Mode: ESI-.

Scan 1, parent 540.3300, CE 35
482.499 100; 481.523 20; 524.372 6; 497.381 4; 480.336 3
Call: Tentative composition C25H51NO9P-. This scan alone may not settle the call. Some main peaks are unassigned, so the spectrum may be mixed. Observed at 94.1 min.

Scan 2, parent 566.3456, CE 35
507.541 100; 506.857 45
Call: Tentative composition C27H53NO9P-. This scan alone may not settle the call. Some main peaks are unassigned, so the spectrum may be mixed. Observed at 93.6 min.

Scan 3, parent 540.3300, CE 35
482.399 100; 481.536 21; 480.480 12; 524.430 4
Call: Tentative composition C25H51NO9P-. This scan alone may not settle the call. Some main peaks are unassigned, so the spectrum may be mixed. Observed at 93.5 min.

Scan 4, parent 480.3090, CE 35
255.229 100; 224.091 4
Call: The ion is C23H47NO7P-. Some main peaks are unassigned, so the spectrum may be mixed. Observed at 93.6 min.

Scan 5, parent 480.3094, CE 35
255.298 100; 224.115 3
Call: Tentative composition C23H47NO7P-. Some main peaks are unassigned, so the spectrum may be mixed. Observed at 93.5 min.

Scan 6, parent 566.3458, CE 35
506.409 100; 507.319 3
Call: Tentative composition C27H53NO9P-. This scan alone may not settle the call. Some main peaks are unassigned, so the spectrum may be mixed. Observed at 93.3 min.

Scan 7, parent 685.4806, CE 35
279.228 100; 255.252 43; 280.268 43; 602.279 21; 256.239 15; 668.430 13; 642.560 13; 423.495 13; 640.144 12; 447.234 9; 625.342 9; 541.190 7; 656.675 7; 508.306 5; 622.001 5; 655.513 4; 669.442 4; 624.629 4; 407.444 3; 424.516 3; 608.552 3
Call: Tentative composition C38H70O8P-. Some main peaks are unassigned, so the spectrum may be mixed. Observed at 93.4 min.

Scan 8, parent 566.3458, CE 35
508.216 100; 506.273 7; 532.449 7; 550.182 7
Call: Tentative composition C27H53NO9P-. This scan alone may not settle the call. Some main peaks are unassigned, so the spectrum may be mixed. Observed at 94.2 min.

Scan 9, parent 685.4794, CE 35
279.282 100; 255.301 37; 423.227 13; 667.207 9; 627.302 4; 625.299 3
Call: Tentative composition C38H70O8P-. This scan alone may not settle the call. Some main peaks are unassigned, so the spectrum may be mixed. Observed at 93.9 min.

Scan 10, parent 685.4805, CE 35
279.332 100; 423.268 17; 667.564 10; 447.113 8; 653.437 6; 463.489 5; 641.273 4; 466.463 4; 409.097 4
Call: Tentative composition C38H70O8P-. This scan alone may not settle the call. Some main peaks are unassigned, so the spectrum may be mixed. Observed at 93.9 min.

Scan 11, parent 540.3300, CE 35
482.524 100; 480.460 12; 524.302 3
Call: Tentative composition C25H51NO9P-. Some main peaks are unassigned, so the spectrum may be mixed. Observed at 93.5 min.

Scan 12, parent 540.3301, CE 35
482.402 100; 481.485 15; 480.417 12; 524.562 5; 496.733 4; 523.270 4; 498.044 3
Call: Tentative composition C25H51NO9P-. Some main peaks are unassigned, so the spectrum may be mixed. Observed at 94.1 min.

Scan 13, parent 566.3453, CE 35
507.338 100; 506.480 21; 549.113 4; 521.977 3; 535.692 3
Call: Tentative composition C27H53NO9P-. This scan alone may not settle the call. Observed at 93.6 min.

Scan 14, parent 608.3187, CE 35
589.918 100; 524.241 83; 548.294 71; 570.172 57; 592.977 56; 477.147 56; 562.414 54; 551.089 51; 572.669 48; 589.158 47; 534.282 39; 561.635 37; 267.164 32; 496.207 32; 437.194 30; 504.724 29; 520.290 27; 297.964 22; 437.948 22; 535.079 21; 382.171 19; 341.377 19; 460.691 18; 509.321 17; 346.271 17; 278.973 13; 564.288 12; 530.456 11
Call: Tentative composition C26H52NNaO11P-. Another ion of the same compound would help confirm this. Some main peaks are unassigned, so the spectrum may be mixed. Observed at 93.3 min.

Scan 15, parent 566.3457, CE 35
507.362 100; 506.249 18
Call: Tentative composition C27H53NO9P-. This scan alone may not settle the call. Some main peaks are unassigned, so the spectrum may be mixed. Observed at 94.2 min.

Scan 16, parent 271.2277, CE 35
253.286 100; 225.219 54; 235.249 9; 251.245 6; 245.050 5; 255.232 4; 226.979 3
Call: Tentative composition C16H31O3-. Some main peaks are unassigned, so the spectrum may be mixed. Observed at 93.5 min.

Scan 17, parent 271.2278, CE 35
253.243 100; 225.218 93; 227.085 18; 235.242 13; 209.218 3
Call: Tentative composition C16H31O3-. Some main peaks are unassigned, so the spectrum may be mixed. Observed at 93.8 min.

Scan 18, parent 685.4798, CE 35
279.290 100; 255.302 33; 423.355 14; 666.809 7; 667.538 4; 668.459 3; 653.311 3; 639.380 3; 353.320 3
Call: Tentative composition C38H70O8P-. This scan alone may not settle the call. Some main peaks are unassigned, so the spectrum may be mixed. Observed at 93.3 min.

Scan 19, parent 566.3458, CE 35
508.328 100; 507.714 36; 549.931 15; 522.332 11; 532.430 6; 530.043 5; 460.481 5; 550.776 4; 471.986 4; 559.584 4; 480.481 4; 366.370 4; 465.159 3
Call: Tentative composition C27H53NO9P-. This scan alone may not settle the call. Some main peaks are unassigned, so the spectrum may be mixed. Observed at 94.1 min.

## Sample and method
Listed for the study as a whole: Petroselinum crispum, blank sample
Mass spectrometer: LTQ-FT (Thermo Fisher Scientific)
This injection: tissue: root; organism: Petroselinum crispum; treatment: cultivation shelf grown; cultivar: Paramount
Project: LC-MS analysis of parsley
